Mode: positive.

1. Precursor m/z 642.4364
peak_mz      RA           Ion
91.054       100          C7H7+
95.086       4
105.033      14           C7H5O+
109.101      3
111.044      26           C6H7O2+
129.055      39           C6H9O3+
239.237      12           C16H31O+
251.091      3
367.283      5            C22H39O4+
385.295      20           C22H41O5+
ID: Ion C38H60NO7+, likely [M+NH4]+ of C38H56O7; structure open. (p = 0.82). RT = 36.8 min

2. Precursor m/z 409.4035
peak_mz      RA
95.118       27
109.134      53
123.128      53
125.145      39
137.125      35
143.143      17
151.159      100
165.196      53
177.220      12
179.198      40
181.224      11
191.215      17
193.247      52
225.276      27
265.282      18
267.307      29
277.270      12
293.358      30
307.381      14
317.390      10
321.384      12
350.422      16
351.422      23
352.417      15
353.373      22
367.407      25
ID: Ion formula C27H53O2+; adduct and structure open. A better scan would help confirm this. Some main peaks are unassigned, so the spectrum may be mixed. RT = 37.0 min

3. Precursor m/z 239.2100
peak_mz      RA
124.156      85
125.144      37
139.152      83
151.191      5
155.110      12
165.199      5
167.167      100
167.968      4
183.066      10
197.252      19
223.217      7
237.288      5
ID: Ion formula C14H27N2O+; adduct and structure open. A better scan would help confirm this. Some main peaks are unassigned, so the spectrum may be mixed. RT = 37.0 min

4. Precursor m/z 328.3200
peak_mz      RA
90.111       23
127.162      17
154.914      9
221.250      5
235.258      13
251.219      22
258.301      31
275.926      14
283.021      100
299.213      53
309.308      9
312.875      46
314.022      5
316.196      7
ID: Ion formula C20H42NO2+; adduct and structure open. Some main peaks are unassigned, so the spectrum may be mixed. RT = 37.1 min

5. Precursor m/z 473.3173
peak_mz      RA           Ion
305.130      3
361.193      37           C21H30O3P+ (loss of C8H16)
417.255      100          C25H38O3P+ (loss of C4H8)
473.318      18           C29H46O3P+ (precursor)
ID: Ion C29H46O3P+, likely [M+H]+ of C29H45O3P; structure open. (p = 0.70). RT = 37.1 min.
Chance of each structure for C29H45O3P [M+H]+: CC(C)(C)c1ccc(OP(C)(=O)Oc2ccc(C(C)(C)C)cc2C(C)(C)C)c(C(C)(C)C)c1 0.30; bis(2,4-ditert-butylphenyl) methyl phosphite, COP(Oc1ccc(C(C)(C)C)cc1C(C)(C)C)Oc1ccc(C(C)(C)C)cc1C(C)(C)C 0.11; Cc1cc(C(C)(C)C)c(OP(O)Oc2ccc(C(C)(C)C)cc2C(C)(C)C)c(C(C)(C)C)c1 0.04; Cc1cc(C(C)(C)C)cc(C(C)(C)C)c1OP(O)Oc1ccc(C(C)(C)C)cc1C(C)(C)C 0.03; something else 0.52

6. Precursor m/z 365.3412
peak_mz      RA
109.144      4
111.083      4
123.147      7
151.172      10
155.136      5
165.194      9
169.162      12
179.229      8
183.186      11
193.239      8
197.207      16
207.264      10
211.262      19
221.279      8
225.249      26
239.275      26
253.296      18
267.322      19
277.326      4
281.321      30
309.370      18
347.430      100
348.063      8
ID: Ion formula C24H45O2+; adduct and structure open. A better scan would help confirm this. Some main peaks are unassigned, so the spectrum may be mixed. RT = 37.1 min

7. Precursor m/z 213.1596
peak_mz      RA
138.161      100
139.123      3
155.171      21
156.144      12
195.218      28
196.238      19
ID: Ion formula C11H21N2O2+; adduct and structure open. A better scan would help confirm this. Some main peaks are unassigned, so the spectrum may be mixed. RT = 37.2 min

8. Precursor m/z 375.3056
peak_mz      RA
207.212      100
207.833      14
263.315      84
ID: Tentative composition C28H39+. A better scan would help confirm this. RT = 37.3 min

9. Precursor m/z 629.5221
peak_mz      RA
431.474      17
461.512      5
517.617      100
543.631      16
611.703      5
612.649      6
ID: Likely inorganic or metal-containing ion. A better scan would help confirm this. (p = 0.78). RT = 37.3 min

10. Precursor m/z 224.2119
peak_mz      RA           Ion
93.070       7            C7H9+ (loss of C6H17N3)
98.097       18           C6H12N+ (loss of C7H14N2)
100.112      15           C6H14N+ (loss of C7H12N2)
110.097      11           C7H12N+ (loss of C6H14N2)
112.112      10           C7H14N+ (loss of C6H12N2)
113.108      5            C6H13N2+ (loss of C7H13N)
121.065      10
121.876      4
122.097      5            C8H12N+ (loss of C5H14N2)
124.113      12           C8H14N+ (loss of C5H12N2)
125.107      43           C7H13N2+ (loss of C6H13N)
126.093      4
127.123      11           C7H15N2+ (loss of C6H11N)
138.128      15           C9H16N+ (loss of C4H10N2)
141.139      13           C8H17N2+ (loss of C5H9N)
152.143      17           C10H18N+ (loss of C3H8N2)
153.138      17           C9H17N2+ (loss of C4H9N)
155.154      6            C9H19N2+ (loss of C4H7N)
164.107      24
164.143      51           C11H18N+ (loss of C2H8N2)
165.055      44
165.139      15           C10H17N2+ (loss of C3H9N)
166.957      6
167.116      6
167.154      100          C10H19N2+ (loss of C3H7N)
181.169      21           C11H21N2+ (loss of C2H5N)
182.082      6
182.117      12
182.154      41
188.108      5
206.116      12
207.186      21           C13H23N2+ (loss of NH3)
224.214      54           C13H26N3+ (precursor)
ID: Ion C13H26N3+, likely [M+H]+ of C13H25N3; structure open. A better scan would help confirm this. (p = 0.81). RT = 37.4 min

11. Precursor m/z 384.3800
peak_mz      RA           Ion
103.075      10           C5H11O2+
298.311      17           C19H40NO+ (loss of C5H10O)
323.330      19           C22H43O+ (loss of C2H7NO)
338.342      4            C22H44NO+ (loss of C2H6O)
342.337      100          C21H44NO2+ (loss of C3H6)
354.373      5            C23H48NO+ (loss of CH2O)
356.353      8            C22H46NO2+ (loss of C2H4)
366.372      10           C24H48NO+ (loss of H2O)
384.384      94           C24H50NO2+ (precursor)
ID: Tentative composition C24H50NO2+. (p = 0.79). RT = 37.4 min

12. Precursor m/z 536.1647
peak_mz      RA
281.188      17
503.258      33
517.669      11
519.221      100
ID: Likely siloxane background ion. A better scan would help confirm this. (p = 0.93). RT = 37.4 min

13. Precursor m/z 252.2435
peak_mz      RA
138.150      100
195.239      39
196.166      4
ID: Ion formula C15H30N3+; adduct and structure open. A better scan would help confirm this. Some main peaks are unassigned, so the spectrum may be mixed. RT = 37.5 min

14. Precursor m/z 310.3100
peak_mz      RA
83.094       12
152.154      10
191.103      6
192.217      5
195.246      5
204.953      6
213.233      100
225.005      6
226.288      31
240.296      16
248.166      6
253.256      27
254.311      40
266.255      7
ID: Tentative composition C20H40NO+. A better scan would help confirm this. Some main peaks are unassigned, so the spectrum may be mixed. RT = 37.5 min

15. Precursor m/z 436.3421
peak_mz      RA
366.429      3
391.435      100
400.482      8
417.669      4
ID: Tentative composition C26H46NO4+. Some main peaks are unassigned, so the spectrum may be mixed. RT = 37.6 min

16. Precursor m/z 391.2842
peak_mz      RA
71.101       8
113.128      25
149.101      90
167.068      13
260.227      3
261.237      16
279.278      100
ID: Tentative composition C24H39O4+. A better scan would help confirm this. Some main peaks are unassigned, so the spectrum may be mixed. RT = 37.6 min

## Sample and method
Organism: Homo sapiens
Acquired on: LTQ Orbitrap Velos
Method: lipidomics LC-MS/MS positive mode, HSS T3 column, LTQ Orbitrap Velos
Treatment: mock infection
Material: primary human airway epithelial cells
Time: 24 h
Data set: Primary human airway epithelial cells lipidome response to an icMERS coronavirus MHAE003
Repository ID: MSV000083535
